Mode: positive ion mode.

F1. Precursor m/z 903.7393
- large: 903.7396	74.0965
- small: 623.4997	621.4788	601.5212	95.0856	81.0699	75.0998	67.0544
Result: The ion is C57H100NaO6+. A better scan would help confirm this. Much of the strong signal is not assigned to this ion.

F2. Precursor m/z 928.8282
- large: 631.5561	630.5538	629.5430	628.5367	603.5266	602.5189	601.5104	600.5101 [C39H68O4+•]	135.1172 [C10H15+]	121.1013 [C9H13+]	109.1012 [C8H13+]	97.1013 [C7H13+]	95.0857 [C7H11+]	93.0701 [C7H9+]	83.0855 [C6H11+]	81.0700 [C6H9+]	69.0699 [C5H9+]	67.0544 [C5H7+]
- small: 123.1169 [C9H15+]	107.0856 [C8H11+]	96.0889	82.0733
Result: Tentative composition C59H110NO6+.

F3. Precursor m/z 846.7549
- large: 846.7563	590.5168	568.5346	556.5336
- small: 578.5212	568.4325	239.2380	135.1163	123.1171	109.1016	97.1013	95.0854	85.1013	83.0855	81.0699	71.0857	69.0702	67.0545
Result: Fragments with one fitting formula: 109.1016 C8H13+, 97.1013 C7H13+, 95.0854 C7H11+, 85.1013 C6H13+, 83.0855 C6H11+, 81.0699 C6H9+, 71.0857 C5H11+, 69.0702 C5H9+. No formula scored well. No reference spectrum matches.

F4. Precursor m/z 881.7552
- large: 881.7565 [C55H102NaO6+ (precursor)]
- small: 625.5157 [C39H70NaO4+]	608.5544	607.5464	603.5358 [C39H71O4+]	599.5012 [C37H68NaO4+]	582.5367	581.5332	580.5280	579.5276	577.5178	135.1167 [C10H15+]	121.1010 [C9H13+]	109.1013 [C8H13+]	97.1011 [C7H13+]	95.0855 [C7H11+]	83.0855 [C6H11+]	81.0700 [C6H9+]	74.0965	71.0855 [C5H11+]	69.0699 [C5H9+]	67.0544 [C5H7+]
Result: The ion is C55H102NaO6+. Likely class: Glycerolipids.

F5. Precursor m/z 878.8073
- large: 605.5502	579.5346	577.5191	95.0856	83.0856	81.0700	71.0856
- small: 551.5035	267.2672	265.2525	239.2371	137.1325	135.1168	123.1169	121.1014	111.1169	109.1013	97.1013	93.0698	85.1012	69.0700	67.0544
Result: Tentative composition C55H106NO6+.
